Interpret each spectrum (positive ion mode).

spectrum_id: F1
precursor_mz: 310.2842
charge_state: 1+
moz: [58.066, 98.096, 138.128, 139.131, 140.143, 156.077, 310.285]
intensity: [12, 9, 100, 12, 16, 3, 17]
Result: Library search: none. Formula candidates: C18H36N3O+ (61% of fragment height). The first would be C18H35N3O as [M+H]+. Assuming C18H36N3O+: fragment formulas: 140.143 C9H18N+, 138.128 C9H16N+, 98.096 C6H12N+, 58.066 C3H8N+. Retention time: 0.3 min.

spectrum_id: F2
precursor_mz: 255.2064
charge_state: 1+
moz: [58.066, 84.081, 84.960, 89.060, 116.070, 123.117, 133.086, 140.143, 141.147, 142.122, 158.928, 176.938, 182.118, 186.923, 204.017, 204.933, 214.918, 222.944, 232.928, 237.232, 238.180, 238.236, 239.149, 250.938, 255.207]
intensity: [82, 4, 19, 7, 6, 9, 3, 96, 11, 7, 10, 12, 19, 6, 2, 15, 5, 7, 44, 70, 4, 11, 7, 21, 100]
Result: Ion formula probably C14H27N2O2+. Retention time: 0.3 min.

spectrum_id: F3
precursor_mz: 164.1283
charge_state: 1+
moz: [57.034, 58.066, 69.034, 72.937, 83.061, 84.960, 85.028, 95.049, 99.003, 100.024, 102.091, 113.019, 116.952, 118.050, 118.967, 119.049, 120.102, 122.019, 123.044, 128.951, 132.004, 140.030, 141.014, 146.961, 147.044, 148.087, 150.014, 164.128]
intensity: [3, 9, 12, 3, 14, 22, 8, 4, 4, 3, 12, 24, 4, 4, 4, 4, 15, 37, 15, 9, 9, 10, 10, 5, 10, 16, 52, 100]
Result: Ion formula C7H18NO3+; adduct and structure open. Some main peaks are unassigned, so the spectrum may be mixed. Retention time: 0.3 min.

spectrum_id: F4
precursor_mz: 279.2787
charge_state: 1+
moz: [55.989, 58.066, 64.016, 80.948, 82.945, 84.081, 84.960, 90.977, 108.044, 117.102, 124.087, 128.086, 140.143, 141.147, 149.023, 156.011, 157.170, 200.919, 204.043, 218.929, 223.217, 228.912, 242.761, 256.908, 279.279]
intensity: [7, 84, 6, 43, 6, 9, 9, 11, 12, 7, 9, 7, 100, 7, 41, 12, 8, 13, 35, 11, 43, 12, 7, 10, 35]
annotation: [null, "C3H8N+", null, null, null, "C5H10N+ loss of C13H25N", null, null, null, null, null, null, "C9H18N+ loss of C9H17N", null, null, null, "C9H21N2+ loss of C9H14", null, null, null, "C14H27N2+ loss of C4H8", null, null, null, "precursor"]
Result: Ion formula probably C18H35N2+. Retention time: 0.3 min.

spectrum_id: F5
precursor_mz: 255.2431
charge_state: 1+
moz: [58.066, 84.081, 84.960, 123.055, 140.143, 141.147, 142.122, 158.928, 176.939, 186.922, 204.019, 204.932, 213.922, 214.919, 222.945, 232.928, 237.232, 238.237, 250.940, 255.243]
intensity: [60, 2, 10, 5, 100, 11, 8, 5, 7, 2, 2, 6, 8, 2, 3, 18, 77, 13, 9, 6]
annotation: ["C3H8N+ loss of C12H23NO", null, null, null, "C9H18N+ loss of C6H13NO", null, "C8H16NO+ loss of C7H15N", null, null, null, null, null, null, null, null, null, "C15H29N2+ loss of H2O", null, null, "precursor"]
Result: C15H31N2O+; most likely C15H30N2O as [M+H]+. No structure assigned. Retention time: 0.4 min.

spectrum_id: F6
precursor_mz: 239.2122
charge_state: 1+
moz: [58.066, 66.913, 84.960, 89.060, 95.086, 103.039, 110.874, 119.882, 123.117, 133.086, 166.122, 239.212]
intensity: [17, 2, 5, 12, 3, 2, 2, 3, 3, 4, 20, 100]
annotation: ["C3H8N+ loss of C11H19NO", null, null, null, "C7H11+ loss of C7H16N2O", null, null, null, "C9H15+ loss of C5H12N2O", null, "C10H16NO+ loss of C4H11N", "precursor"]
Result: Ion formula probably C14H27N2O+. Retention time: 0.9 min.

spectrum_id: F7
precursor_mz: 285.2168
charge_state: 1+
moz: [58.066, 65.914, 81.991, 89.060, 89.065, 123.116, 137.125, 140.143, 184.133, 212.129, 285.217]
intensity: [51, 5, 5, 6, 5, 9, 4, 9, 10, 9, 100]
annotation: ["C3H8N+", null, "C3NO2+", null, null, "C9H15+ loss of C6H14N2O3", null, "C9H18N+ loss of C6H11NO3", "C10H18NO2+ loss of C5H11NO", "C11H18NO3+ loss of C4H11N", "precursor"]
Result: C15H29N2O3+; most likely C15H28N2O3 as [M+H]+. No structure assigned. Retention time: 1.0 min.
Structure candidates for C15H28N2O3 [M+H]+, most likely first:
- CC1(C)CC(N2C(=O)OC(C)(C)C2(C)O)CC(C)(C)N1, p=37%
- other, p=63%

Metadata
Instrument: Q Exactive
Study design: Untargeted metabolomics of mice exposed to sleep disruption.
Run type: blank
Method: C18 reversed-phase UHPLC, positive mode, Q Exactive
Title: ONR MouseStudy
